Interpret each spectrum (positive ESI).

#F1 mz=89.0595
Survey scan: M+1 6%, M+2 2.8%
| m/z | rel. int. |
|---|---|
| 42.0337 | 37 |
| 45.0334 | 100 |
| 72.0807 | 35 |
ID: Ion formula C4H9O2+; adduct and structure open. A better scan would help confirm this. Estimated probability 0.96. Eluted at 1.1 min. Energy setting: 50.
Fragment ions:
45.0334 C2H5O+ (loss of C2H4O)

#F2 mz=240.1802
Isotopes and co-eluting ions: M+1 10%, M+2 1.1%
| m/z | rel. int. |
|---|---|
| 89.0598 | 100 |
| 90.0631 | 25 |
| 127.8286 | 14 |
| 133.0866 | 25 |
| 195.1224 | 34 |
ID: Best ion formula, uncertain: C10H26NO5+. Estimated probability 0.52. Eluted at 1.1 min. Energy setting: 50.
Fragment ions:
195.1224 C8H19O5+ (loss of C2H7N)
89.0598 C4H9O2+

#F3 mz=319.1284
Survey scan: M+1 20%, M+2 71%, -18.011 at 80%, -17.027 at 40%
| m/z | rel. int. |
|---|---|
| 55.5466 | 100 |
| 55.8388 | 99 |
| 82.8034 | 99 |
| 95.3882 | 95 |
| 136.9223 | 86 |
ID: Ion formula C16H19N2O5+; adduct and structure open. A better scan would help confirm this. Much of the strong signal is not assigned to this ion. Eluted at 1.1 min. Energy setting: 50.

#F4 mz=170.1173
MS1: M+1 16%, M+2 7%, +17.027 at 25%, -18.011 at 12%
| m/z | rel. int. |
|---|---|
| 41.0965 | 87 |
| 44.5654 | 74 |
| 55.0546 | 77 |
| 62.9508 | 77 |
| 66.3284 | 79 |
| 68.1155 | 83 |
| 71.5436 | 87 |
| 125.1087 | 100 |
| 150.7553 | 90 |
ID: Ion formula C9H16NO2+; adduct and structure open. Much of the strong signal is not assigned to this ion. Eluted at 1.1 min. Energy setting: 50.

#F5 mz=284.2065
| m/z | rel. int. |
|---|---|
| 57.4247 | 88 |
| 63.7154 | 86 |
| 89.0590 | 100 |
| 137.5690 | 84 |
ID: Best ion formula, uncertain: C12H30NO6+. A better scan would help confirm this. Much of the strong signal is not assigned to this ion. The spectrum may be mixed. Eluted at 1.1 min. Energy setting: 50.

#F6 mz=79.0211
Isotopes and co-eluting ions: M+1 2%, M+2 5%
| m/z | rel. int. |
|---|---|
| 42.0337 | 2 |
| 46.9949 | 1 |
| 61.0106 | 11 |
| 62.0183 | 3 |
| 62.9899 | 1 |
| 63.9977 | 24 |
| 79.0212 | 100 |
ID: Likely Dimethyl sulfoxide, C[S+](C)[O-] (C2H6OS, [M+H]+). Estimated probability 0.78. Eluted at 1.1 min. Energy setting: 50.
Ranked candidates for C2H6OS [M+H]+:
Dimethyl sulfoxide, C[S+](C)[O-] (0.78)
none of these (0.22)
Fragment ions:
79.0212 C2H7OS+ (precursor)
62.9899 CH3OS+ (loss of CH4)
61.0106 C2H5S+ (loss of H2O)

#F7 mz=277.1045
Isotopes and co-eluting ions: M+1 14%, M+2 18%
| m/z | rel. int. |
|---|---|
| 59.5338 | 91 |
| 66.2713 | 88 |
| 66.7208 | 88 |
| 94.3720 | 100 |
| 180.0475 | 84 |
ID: Best ion formula, uncertain: C10H22KO6+. Another ion of the same compound would help confirm this. Much of the strong signal is not assigned to this ion. Eluted at 1.1 min. Energy setting: 50.

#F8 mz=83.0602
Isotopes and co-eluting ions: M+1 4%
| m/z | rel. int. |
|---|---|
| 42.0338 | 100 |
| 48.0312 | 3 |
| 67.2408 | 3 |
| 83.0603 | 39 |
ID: Ion formula C4H7N2+; adduct and structure open. A better scan would help confirm this. Estimated probability 0.98. Eluted at 1.1 min. Energy setting: 50.
Fragment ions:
83.0603 C4H7N2+ (precursor)
42.0338 C2H4N+ (loss of C2H3N)

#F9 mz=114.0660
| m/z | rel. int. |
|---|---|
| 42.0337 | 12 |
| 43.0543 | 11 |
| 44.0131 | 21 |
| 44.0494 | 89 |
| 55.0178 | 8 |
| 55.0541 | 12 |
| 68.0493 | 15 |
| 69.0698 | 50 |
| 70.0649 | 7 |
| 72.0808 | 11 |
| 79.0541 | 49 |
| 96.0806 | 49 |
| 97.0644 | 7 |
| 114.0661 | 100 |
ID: Likely formula C4H7N3O ([M+H]+, ion C4H8N3O+). The spectrum may be mixed. Eluted at 1.1 min. Energy setting: 50.

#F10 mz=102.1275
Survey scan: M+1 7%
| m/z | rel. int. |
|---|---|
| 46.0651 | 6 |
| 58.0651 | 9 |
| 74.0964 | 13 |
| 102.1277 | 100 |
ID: [M+H]+ of C6H15N; a weak lead is Triethylamine, CCN(CC)CC or something close to it. Likely class: Organonitrogen compounds. Estimated probability 0.51. Eluted at 1.1 min. Energy setting: 50.
Ranked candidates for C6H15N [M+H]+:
Triethylamine, CCN(CC)CC (0.48)
none of these (0.52)
Fragment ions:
102.1277 C6H16N+ (precursor)
74.0964 C4H12N+ (loss of C2H4)
58.0651 C3H8N+ (loss of C3H8)
46.0651 C2H8N+ (loss of C4H8)

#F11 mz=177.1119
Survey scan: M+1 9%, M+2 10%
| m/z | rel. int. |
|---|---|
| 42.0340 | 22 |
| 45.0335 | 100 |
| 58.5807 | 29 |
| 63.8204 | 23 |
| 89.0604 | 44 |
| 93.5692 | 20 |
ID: Likely formula C8H16O4 ([M+H]+, ion C8H17O4+). Estimated probability 0.83. Eluted at 1.1 min. Energy setting: 50.
Ranked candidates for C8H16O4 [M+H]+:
12-Crown-4, C1COCCOCCOCCO1 (0.43)
Metaldehyde, CC1OC(C)OC(C)OC(C)O1 (0.29)
2,7-dimethyl-1,3,6,8-tetraoxecane, CC1OCCOC(C)OCCO1 (0.06)
2-methyl-1,3,6,9-tetraoxacycloundecane, CC1OCCOCCOCCO1 (0.04)
none of these (0.18)
Fragment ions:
89.0604 C4H9O2+ (loss of C4H8O2)
45.0335 C2H5O+

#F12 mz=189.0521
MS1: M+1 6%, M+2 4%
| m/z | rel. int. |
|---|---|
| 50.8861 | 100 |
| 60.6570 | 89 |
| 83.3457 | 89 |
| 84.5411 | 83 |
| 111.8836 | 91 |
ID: Ion formula C6H14KO4+; adduct and structure open. Another ion of the same compound would help confirm this. Much of the strong signal is not assigned to this ion. Eluted at 1.1 min. Energy setting: 50.

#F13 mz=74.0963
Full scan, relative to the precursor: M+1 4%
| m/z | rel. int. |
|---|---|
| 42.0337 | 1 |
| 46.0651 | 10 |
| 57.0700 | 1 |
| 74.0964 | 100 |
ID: Ion formula C4H12N+; adduct and structure open. Likely class: Organonitrogen compounds. May be an in-source fragment. Estimated probability 1.00. Eluted at 1.1 min. Energy setting: 50.
Fragment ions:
74.0964 C4H12N+ (precursor)
57.0700 C4H9+ (loss of NH3)
46.0651 C2H8N+ (loss of C2H4)

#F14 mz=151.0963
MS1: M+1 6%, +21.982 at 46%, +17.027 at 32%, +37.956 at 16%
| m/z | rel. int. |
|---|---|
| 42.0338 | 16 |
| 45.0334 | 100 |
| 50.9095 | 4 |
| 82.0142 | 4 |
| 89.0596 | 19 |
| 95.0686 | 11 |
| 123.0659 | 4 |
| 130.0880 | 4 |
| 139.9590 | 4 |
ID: [M+H]+ of C6H14O4; best candidate, uncertain: Triethylene glycol, OCCOCCOCCO. Likely class: Organooxygen compounds. Estimated probability 0.54. Eluted at 1.1 min. Energy setting: 50.
Ranked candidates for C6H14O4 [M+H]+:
Triethylene glycol, OCCOCCOCCO (0.54)
none of these (0.46)
Fragment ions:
89.0596 C4H9O2+ (loss of C2H6O2)
45.0334 C2H5O+

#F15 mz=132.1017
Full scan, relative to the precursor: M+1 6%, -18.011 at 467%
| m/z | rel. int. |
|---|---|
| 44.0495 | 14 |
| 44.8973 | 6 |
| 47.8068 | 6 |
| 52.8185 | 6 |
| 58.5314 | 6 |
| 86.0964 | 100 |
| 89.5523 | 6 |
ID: Likely formula C6H13NO2 ([M+H]+, ion C6H14NO2+). Likely class: Carboxylic acids and derivatives. Estimated probability 0.99. Eluted at 1.1 min. Energy setting: 50.
Ranked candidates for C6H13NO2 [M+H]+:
Leucine, CC(C)CC(N)C(=O)O (0.38)
none of these (0.62)
Fragment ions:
86.0964 C5H12N+ (loss of CH2O2)
44.0495 C2H6N+ (loss of C4H8O2)

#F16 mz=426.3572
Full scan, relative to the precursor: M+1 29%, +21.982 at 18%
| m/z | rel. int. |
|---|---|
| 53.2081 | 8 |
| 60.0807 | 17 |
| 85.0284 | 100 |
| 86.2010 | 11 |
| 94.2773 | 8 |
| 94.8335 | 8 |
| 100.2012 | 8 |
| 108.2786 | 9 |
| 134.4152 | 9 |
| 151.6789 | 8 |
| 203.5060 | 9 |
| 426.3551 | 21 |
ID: Ion formula C25H48NO4+; adduct and structure open. Estimated probability 0.97. Eluted at 1.1 min. Energy setting: 50.
Fragment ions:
426.3551 C25H48NO4+ (precursor)
85.0284 C4H5O2+
60.0807 C3H10N+

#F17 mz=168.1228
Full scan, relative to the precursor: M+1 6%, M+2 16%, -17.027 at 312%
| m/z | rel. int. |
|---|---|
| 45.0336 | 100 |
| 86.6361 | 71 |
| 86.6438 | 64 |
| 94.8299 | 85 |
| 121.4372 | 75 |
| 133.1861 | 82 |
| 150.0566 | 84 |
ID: Ion formula C6H18NO4+; adduct and structure open. Another ion of the same compound would help confirm this. Much of the strong signal is not assigned to this ion. Eluted at 1.1 min. Energy setting: 50.

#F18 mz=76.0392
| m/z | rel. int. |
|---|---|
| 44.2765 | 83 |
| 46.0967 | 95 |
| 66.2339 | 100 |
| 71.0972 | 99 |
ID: Best ion formula, uncertain: C2H6NO2+. A better scan would help confirm this. Much of the strong signal is not assigned to this ion. Eluted at 1.1 min. Energy setting: 50.

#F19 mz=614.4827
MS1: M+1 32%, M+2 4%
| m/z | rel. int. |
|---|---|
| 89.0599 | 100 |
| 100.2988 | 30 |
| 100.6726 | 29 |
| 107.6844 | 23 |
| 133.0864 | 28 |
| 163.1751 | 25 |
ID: [M+NH4]+ of C31H64O10; a weak lead is CCCCCCCCCCCCCOCCOCCOCCOCCOCCOCCOCCOCCOCCO or something close to it. Estimated probability 0.51. Eluted at 1.1 min. Energy setting: 50.
Ranked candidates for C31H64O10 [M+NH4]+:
CCCCCCCCCCCCCOCCOCCOCCOCCOCCOCCOCCOCCOCCO (0.28)
none of these (0.72)
Fragment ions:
133.0864 C6H13O3+
89.0599 C4H9O2+

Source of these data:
Source: Homo sapiens (uninfected)
Acquired on: Thermo Orbitrap Exploris 240
Run details: material: red blood cells; health: uninfected; dose: 41 µM; time: 12 h; chromatography: HILIC; Atlantis Premier BEH Z-HILIC (100 x 2.1mm, 1.7um)
Project: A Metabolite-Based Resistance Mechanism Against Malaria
